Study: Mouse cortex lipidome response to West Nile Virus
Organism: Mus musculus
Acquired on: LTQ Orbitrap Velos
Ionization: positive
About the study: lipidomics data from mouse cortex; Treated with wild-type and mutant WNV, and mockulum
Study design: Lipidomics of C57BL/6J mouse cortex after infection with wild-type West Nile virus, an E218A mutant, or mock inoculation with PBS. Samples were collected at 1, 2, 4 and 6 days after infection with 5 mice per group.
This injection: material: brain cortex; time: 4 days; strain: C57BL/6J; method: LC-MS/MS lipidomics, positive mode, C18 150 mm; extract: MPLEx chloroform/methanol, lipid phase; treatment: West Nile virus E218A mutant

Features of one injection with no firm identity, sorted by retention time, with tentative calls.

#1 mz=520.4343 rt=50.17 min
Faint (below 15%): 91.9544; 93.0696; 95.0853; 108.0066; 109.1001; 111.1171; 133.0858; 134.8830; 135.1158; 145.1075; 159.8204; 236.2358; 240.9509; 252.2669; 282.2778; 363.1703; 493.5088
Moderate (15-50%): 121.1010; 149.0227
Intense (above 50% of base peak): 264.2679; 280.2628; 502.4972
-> By mass alone: 145.1075 C5H13N4O+, 133.0858 C6H13O3+, 121.1010 C9H13+, 111.1171 C8H15+, 95.0853 C7H11+, 93.0696 C7H9+. No confident formula. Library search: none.

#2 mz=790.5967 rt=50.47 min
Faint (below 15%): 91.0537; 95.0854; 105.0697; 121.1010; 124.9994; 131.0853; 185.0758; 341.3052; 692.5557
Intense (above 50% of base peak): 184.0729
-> By mass alone: 131.0853 C10H11+, 95.0854 C7H11+. No confident formula. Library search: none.

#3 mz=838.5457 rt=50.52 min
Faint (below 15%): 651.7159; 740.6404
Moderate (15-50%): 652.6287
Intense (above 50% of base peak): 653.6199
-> Best ion formula, uncertain: C46H79NO10P+. What was isolated is the M+2 isotope of that ion.
